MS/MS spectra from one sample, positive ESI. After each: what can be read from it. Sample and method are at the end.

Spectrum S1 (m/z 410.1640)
150.0564 / 5 "C8H8NO2+", 226.0836 / 6, 254.0827 / 8 "C15H12NO3+", 259.0855 / 7
268.0916 / 5, 272.0923 / 19 "C15H14NO4+", 273.0968 / 14, 284.0942 / 4 "C16H14NO4+"
285.0984 / 18, 302.1176 / 4 "C20H16NO2+", 337.2036 / 5, 339.2274 / 11
374.0985 / 5, 374.1348 / 13 "C23H20NO4+ (loss of 2 H2O)", 375.1398 / 5, 392.1524 / 34 "C23H22NO5+ (loss of H2O)"
393.1542 / 14, 410.1613 / 100 "C23H24NO6+ (precursor)"
-> Likely formula C23H23NO6 ([M+H]+, ion C23H24NO6+). This scan alone may not settle the call. (p = 0.83). Retention time: 1.6 min.

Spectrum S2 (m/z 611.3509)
108.0844 / 11, 133.1001 / 5 "C10H13+", 147.0466 / 5, 148.0781 / 6
150.0923 / 39 "C9H12NO+", 151.0968 / 7, 166.0860 / 16 "C9H12NO2+", 168.1034 / 100 "C9H14NO2+"
169.1054 / 6, 180.1017 / 5 "C10H14NO2+", 194.0872 / 7, 233.1684 / 10
273.1623 / 4, 275.1760 / 45, 276.1755 / 14 "C20H22N+", 293.1852 / 72
294.1894 / 17, 609.3992 / 5
-> Likely formula C33H46N4O7 ([M+H]+, ion C33H47N4O7+). Likely class: Tetrapyrroles and derivatives. (p = 0.82). Retention time: 4.0 min.

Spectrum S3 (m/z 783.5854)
135.1175 / 3, 195.1388 / 3, 215.1801 / 4, 221.1544 / 3
243.2130 / 3, 247.1707 / 4 "C16H23O2+", 319.2416 / 4 "C24H31+", 321.2540 / 3
337.2524 / 35 "C24H33O+", 338.2552 / 11, 339.2658 / 9 "C24H35O+", 355.2622 / 100 "C24H35O2+"
356.2652 / 27, 357.2775 / 90 "C24H37O2+", 358.2813 / 22, 373.2737 / 46 "C24H37O3+"
374.2772 / 14, 375.2847 / 4
-> Tentatively CC(CCC(=O)O)C1CCC2C3C(O)CC4CC(OC(=O)CCC(C)C5CCC6C7C(O)CC8CC(O)CCC8(C)C7CC(O)C56C)CCC4(C)C3CCC12C or a related isomer (C48H78O8, [M+H]+). (p = 0.52). Retention time: 6.1 min.
Possible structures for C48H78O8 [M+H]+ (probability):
CC(CCC(=O)O)C1CCC2C3C(O)CC4CC(OC(=O)CCC(C)C5CCC6C7C(O)CC8CC(O)CCC8(C)C7CC(O)C56C)CCC4(C)C3CCC12C: 34%
CC(CCC(=O)OC1CCC2(C)C(C1)CC(O)C1C2CC(O)C2(C)C(C(C)CCC(=O)O)CCC12)C1CCC2C3CCC4CC(O)CCC4(C)C3CC(O)C12C: 10%
CC(CCC(=O)OC1CCC2(C)C(C1)CC(O)C1C2CC(O)C2(C)C(C(C)CCC(=O)O)CCC12)C1CCC2C3C(O)CC4CC(O)CCC4(C)C3CCC12C: 7%
something else: 49%

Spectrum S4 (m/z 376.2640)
125.0721 / 5 "C6H9N2O+", 147.1177 / 5 "C11H15+", 208.1442 / 12 "C11H18N3O+", 209.1298 / 33 "C11H17N2O2+"
210.1143 / 4 "C11H16NO3+", 210.1299 / 4, 218.1299 / 13 "C12H16N3O+", 219.1138 / 5 "C12H15N2O2+"
275.1758 / 19 "C16H23N2O2+", 276.1786 / 3, 292.2024 / 38, 293.1886 / 22
294.1904 / 3, 302.1873 / 47 "C17H24N3O2+ (loss of C4H10O)", 303.1883 / 9, 357.2809 / 5
358.2509 / 4 "C21H32N3O2+ (loss of H2O)", 376.2591 / 100 "C21H34N3O3+ (precursor)"
-> Tentatively CC(C)(C)C(=O)Nc1cc(NC(=O)C(C)(C)C)cc(NC(=O)C(C)(C)C)c1 or a related isomer (C21H33N3O3, [M+H]+). Likely class: Benzene and substituted derivatives. (p = 0.52). Retention time: 5.3 min.
Possible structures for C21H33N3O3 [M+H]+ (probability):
CC(C)(C)C(=O)Nc1cc(NC(=O)C(C)(C)C)cc(NC(=O)C(C)(C)C)c1: 40%
something else: 60%

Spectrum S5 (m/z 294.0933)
115.0549 / 7 "C9H7+", 116.0611 / 10, 149.0175 / 92, 151.0139 / 29 "C5H8ClO3+"
156.0451 / 8 "C10H6NO+", 156.0803 / 6 "C11H10N+", 157.0902 / 9, 170.0602 / 8 "C11H8NO+"
177.0114 / 12 "C10H6ClO+", 184.0761 / 18 "C12H10NO+", 185.0850 / 20, 192.0569 / 12 "C11H11ClN+"
194.0571 / 6 "C7H13ClNO3+", 213.0779 / 9, 220.0539 / 100 "C12H11ClNO+ (loss of C3H6O2)", 221.0584 / 18
222.0528 / 18, 248.0486 / 10 "C13H11ClNO2+ (loss of C2H6O)"
-> Ion formula probably C15H17ClNO3+. (p = 0.65). Retention time: 3.6 min.

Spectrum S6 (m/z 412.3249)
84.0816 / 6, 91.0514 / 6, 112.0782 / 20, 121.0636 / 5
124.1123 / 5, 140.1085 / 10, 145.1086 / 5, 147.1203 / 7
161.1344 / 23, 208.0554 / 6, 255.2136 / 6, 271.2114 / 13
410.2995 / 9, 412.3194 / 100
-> Ion formula probably C27H42NO2+. This scan alone may not settle the call. Retention time: 3.9 min.

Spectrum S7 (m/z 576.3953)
109.0996 / 1 "C8H13+", 114.0904 / 2 "C6H12NO+", 126.1288 / 2 "C8H16N+", 127.0402 / 2 "C6H7O3+"
133.0992 / 3 "C10H13+", 147.1149 / 3 "C11H15+", 157.1006 / 5 "C12H13+", 253.1960 / 15 "C19H25+"
254.2023 / 3, 271.2082 / 5 "C19H27O+", 272.2101 / 1, 396.3304 / 2 "C27H42NO+"
433.2582 / 3 "C25H37O6+", 434.2566 / 1 "C24H36NO6+", 558.3738 / 14 "C33H52NO6+ (loss of H2O)", 559.3818 / 3
560.3817 / 1, 576.3882 / 100 "C33H54NO7+ (precursor)"
-> Ion formula probably C33H54NO7+. (p = 0.69). Retention time: 2.6 min.
Possible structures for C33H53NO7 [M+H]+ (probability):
3beta-{O-glucopyranosyloxy}-22alphaN-spirosol-5-ene, CC1CCC2(NC1)OC1CC3C4CC=C5CC(OC6OC(CO)C(O)C(O)C6O)CCC5(C)C4CCC3(C)C1C2C: 50%
something else: 50%

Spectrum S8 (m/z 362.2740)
86.0993 / 15, 107.0484 / 4 "C7H7O+", 112.0762 / 8 "C6H10NO+", 123.0452 / 36 "C7H7O2+"
149.0649 / 5, 163.0749 / 4 "C10H11O2+", 177.0829 / 3, 253.2349 / 4
321.2065 / 3, 339.2229 / 6, 362.2688 / 100 "C22H36NO3+ (precursor)"
-> Likely formula C22H35NO3 ([M+H]+, ion C22H36NO3+). (p = 0.81). Retention time: 6.9 min.
Possible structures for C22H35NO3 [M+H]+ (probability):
O=C(CCCCCCCCCCc1ccc(O)c(O)c1)N1CCCCC1 (in silico): 19%
something else: 81%

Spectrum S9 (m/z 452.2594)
117.0650 / 3, 130.0672 / 4, 132.0815 / 3, 133.1030 / 4
145.1006 / 6 "C11H13+", 147.1154 / 3, 155.0713 / 3, 158.0702 / 4 "C9H8N3+"
160.0774 / 100 "C10H10NO+", 161.0816 / 13, 165.0933 / 5, 168.1050 / 11
180.1026 / 7 "C10H14NO2+", 211.1507 / 6, 229.1665 / 4, 289.2179 / 6 "C19H29O2+"
304.2329 / 3, 401.1349 / 3
-> Ion formula probably C26H34N3O4+. This scan alone may not settle the call. (p = 0.57). Retention time: 4.7 min.

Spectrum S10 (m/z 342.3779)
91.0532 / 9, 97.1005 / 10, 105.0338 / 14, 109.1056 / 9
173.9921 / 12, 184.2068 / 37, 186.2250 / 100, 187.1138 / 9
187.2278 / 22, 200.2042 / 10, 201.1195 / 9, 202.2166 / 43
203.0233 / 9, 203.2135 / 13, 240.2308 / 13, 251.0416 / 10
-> Likely formula C22H48NO ([M]+, ion C22H48NO+). Retention time: 6.0 min.

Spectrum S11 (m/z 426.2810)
122.0975 / 7 "C8H12N+", 126.0930 / 4, 180.1036 / 4 "C10H14NO2+", 227.1628 / 4
272.1505 / 6, 286.1650 / 4, 300.1833 / 12, 301.1927 / 100
302.1941 / 20, 303.1761 / 4
-> Ion formula probably C25H36N3O3+. (p = 0.69). Retention time: 3.4 min.

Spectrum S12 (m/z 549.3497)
299.1759 / 49, 300.1834 / 100, 301.1869 / 20, 424.2591 / 12
425.2663 / 18 "C27H37O4+", 426.2705 / 6, 549.3430 / 24 "C32H45N4O4+ (precursor)"
-> Likely formula C32H44N4O4 ([M+H]+, ion C32H45N4O4+). This scan alone may not settle the call. (p = 0.88). Retention time: 3.7 min.

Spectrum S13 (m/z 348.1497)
105.0733 / 4, 107.0483 / 27 "C7H7O+", 132.9578 / 4, 136.0625 / 100 "C5H6N5+"
137.0615 / 8 "C8H9O2+", 147.0342 / 4, 180.1028 / 5, 196.9953 / 4
216.1153 / 3, 242.1053 / 21 "C12H12N5O+", 243.1064 / 4
-> Likely formula C19H17N5O2 ([M+H]+, ion C19H18N5O2+). (p = 0.74). Retention time: 1.9 min.

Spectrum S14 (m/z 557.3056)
95.0873 / 8 "C7H11+", 109.1025 / 10 "C8H13+", 123.1175 / 6 "C9H15+", 137.1331 / 5 "C10H17+"
191.0020 / 5, 221.2269 / 4 "C16H29+", 239.2385 / 52 "C16H31O+", 240.2421 / 12
257.2483 / 13 "C16H33O2+", 258.2534 / 3, 313.2745 / 100 "C19H37O3+", 314.2781 / 19
-> A weak lead: SQMG 16:0, C25H48O11S, [M+H]+. (p = 0.66). Retention time: 6.7 min.

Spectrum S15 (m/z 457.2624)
95.0876 / 8, 98.9867 / 3, 109.1014 / 9 "C8H13+", 155.0117 / 14
177.1653 / 5 "C13H21+", 211.2076 / 8 "C14H27O+", 285.2426 / 100 "C17H33O3+", 286.2470 / 13
455.3099 / 11
-> A weak lead: LPG 14:0, C20H41O9P, [M+H]+. (p = 0.65). Retention time: 5.8 min.

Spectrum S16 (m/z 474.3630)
131.0864 / 5 "C10H11+", 147.1172 / 6 "C11H15+", 149.0972 / 18 "C10H13O+", 159.1178 / 4
161.1340 / 31 "C12H17+", 162.1319 / 7, 163.1136 / 10, 255.2116 / 28 "C19H27+"
256.2168 / 6, 273.2224 / 100 "C19H29O+", 274.2253 / 18, 385.3094 / 25 "C26H41O2+ (loss of C3H7NO2)"
386.3133 / 6, 396.3264 / 14 "C27H42NO+ (loss of C2H6O3)", 397.3221 / 5, 414.3361 / 87 "C27H44NO2+ (loss of C2H4O2)"
415.3395 / 23, 456.3487 / 9 "C29H46NO3+ (loss of H2O)"
-> Ion formula probably C29H48NO4+. Likely class: Steroids and steroid derivatives. This scan alone may not settle the call. (p = 0.85). Retention time: 2.7 min.

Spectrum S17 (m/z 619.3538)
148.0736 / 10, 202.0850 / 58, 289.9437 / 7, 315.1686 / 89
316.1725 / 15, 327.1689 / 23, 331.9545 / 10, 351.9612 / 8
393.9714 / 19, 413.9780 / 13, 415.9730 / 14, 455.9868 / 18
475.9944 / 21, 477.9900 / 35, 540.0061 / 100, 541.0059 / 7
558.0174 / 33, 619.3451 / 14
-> Ion formula probably C33H48N4NaO6+. This scan alone may not settle the call. Much of the strong signal is not assigned to this ion. Retention time: 5.0 min.

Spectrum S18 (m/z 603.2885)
149.0268 / 5 "C5H9O3S+", 188.9861 / 5, 230.9995 / 10 "C4H7O11+", 249.0042 / 14
313.2047 / 4, 377.2672 / 100, 378.2686 / 16, 388.1216 / 3
419.2814 / 6, 469.3039 / 3, 480.1261 / 6, 505.3083 / 5 "C27H46NaO7+ (loss of H2O4S)"
517.3323 / 4, 601.3215 / 4, 601.4222 / 3
-> Likely the lipid SQMG 18:2 (C27H48O11S, [M+Na]+). (p = 0.75). Retention time: 6.4 min.

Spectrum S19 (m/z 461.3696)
95.0910 / 4, 109.1030 / 4, 110.1070 / 6, 137.0973 / 5 "C9H13O+"
145.1016 / 3, 147.1144 / 4, 149.0969 / 15 "C10H13O+", 152.0696 / 4
165.0924 / 100 "C10H13O2+", 166.0973 / 19, 177.0919 / 4, 177.1660 / 5
187.1441 / 4 "C9H19N2O2+", 189.1280 / 5 "C13H17O+", 255.2111 / 5 "C19H27+", 287.1961 / 3
459.2948 / 4, 459.3399 / 4
-> Ion formula probably C28H49N2O3+. (p = 0.59). Retention time: 5.9 min.

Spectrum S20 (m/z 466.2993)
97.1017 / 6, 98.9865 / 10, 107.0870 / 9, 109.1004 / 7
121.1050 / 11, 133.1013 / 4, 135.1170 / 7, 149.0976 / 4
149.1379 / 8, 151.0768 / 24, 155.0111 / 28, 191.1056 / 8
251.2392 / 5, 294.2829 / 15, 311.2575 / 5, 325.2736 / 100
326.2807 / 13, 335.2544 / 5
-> Ion formula probably C29H40NO4+. This scan alone may not settle the call. Retention time: 6.6 min.

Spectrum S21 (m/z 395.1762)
82.0669 / 6 "C5H8N+", 107.0533 / 5, 121.0635 / 8, 135.0837 / 7
137.0601 / 11 "C8H9O2+", 147.0487 / 8, 173.0128 / 5, 237.1221 / 5 "C12H17N2O3+"
243.0902 / 100, 244.0963 / 45, 245.0980 / 6, 257.0437 / 7
269.1631 / 5, 274.1109 / 5, 288.1194 / 47 "C16H18NO4+", 289.1279 / 14 "C14H17N4O3+"
290.1414 / 6, 347.1904 / 6
-> Ion formula probably C21H23N4O4+. (p = 0.53). Retention time: 3.2 min.

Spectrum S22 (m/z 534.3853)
161.0972 / 7 "C11H13O+", 161.1338 / 8 "C12H17+", 165.0910 / 7 "C10H13O2+", 178.1246 / 6 "C11H16NO+"
255.2107 / 10 "C19H27+", 281.2257 / 15 "C21H29+", 299.2364 / 34 "C21H31O+", 300.2422 / 7
317.2486 / 24 "C21H33O2+", 318.2529 / 6, 427.3206 / 24 "C28H43O3+", 428.3244 / 8
456.3482 / 26 "C29H46NO3+ (loss of C2H6O3)", 457.3518 / 13, 474.3576 / 100 "C29H48NO4+ (loss of C2H4O2)", 475.3616 / 25
516.3647 / 15 "C31H50NO5+ (loss of H2O)", 534.3776 / 47 "C31H52NO6+ (precursor)"
-> Likely formula C31H51NO6 ([M+H]+, ion C31H52NO6+). (p = 0.73). Retention time: 3.8 min.

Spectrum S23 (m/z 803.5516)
217.0846 / 3, 299.2560 / 12 "C18H35O3+", 300.2617 / 3, 413.2660 / 100
414.2712 / 21, 415.2701 / 5, 480.2734 / 4
-> Ion formula probably C48H76NaO8+. Another ion of the same compound would help confirm this. (p = 0.89). Retention time: 6.2 min.

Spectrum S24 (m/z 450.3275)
121.1019 / 24 "C9H13+", 133.1043 / 25, 135.1186 / 30 "C10H15+", 147.1185 / 20 "C11H15+"
149.1330 / 24 "C11H17+", 159.1194 / 20, 161.1353 / 37, 173.1350 / 19
175.1490 / 36 "C13H19+", 177.1307 / 27, 201.1648 / 69 "C15H21+", 215.1773 / 56 "C16H23+"
229.1585 / 26 "C16H21O+", 229.1944 / 21 "C17H25+", 321.2584 / 51 "C24H33+", 339.2695 / 88 "C24H35O+"
414.3009 / 100 "C26H40NO3+ (loss of 2 H2O)", 415.3042 / 25
-> [M+H]+ of C26H43NO5; best candidate, uncertain: Glycoursodeoxycholic acid, CC(CCC(=O)NCC(=O)O)C1CCC2C3C(O)CC4CC(O)CCC4(C)C3CCC12C. Likely class: Steroids and steroid derivatives. (p = 0.67). Retention time: 4.9 min.
Possible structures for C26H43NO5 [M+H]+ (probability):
Glycoursodeoxycholic acid, CC(CCC(=O)NCC(=O)O)C1CCC2C3C(O)CC4CC(O)CCC4(C)C3CCC12C: 67%
glycodeoxycholic acid, CC(CCC(=O)NCC(=O)O)C1CCC2C3CCC4CC(O)CCC4(C)C3CC(O)C12C: 3%
something else: 30%

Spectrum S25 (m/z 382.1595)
182.0509 / 100, 183.0530 / 8, 184.0465 / 4, 194.0514 / 27
250.1143 / 44 "C11H16N5S+ (piece *n1cnc2c(NCC=C(C)C)nc(SC)nc21)", 251.1153 / 5, 382.1560 / 3 "C16H24N5O4S+ (precursor)"
-> Likely CSc1nc(NCC=C(C)C)c2ncn(C3OC(CO)C(O)C3O)c2n1 (C16H23N5O4S, [M+H]+). (p = 0.74). Retention time: 3.6 min.
Possible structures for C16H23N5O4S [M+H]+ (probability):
CSc1nc(NCC=C(C)C)c2ncn(C3OC(CO)C(O)C3O)c2n1: 74%
something else: 26%

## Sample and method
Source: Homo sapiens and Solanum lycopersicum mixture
Mass spectrometer: maXis
Study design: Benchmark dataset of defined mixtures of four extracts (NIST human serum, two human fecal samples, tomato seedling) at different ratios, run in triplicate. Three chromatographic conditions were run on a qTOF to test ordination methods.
Serum percent: 0
Extract: 70/30 methanol/water, SPE Oasis HLB
Material: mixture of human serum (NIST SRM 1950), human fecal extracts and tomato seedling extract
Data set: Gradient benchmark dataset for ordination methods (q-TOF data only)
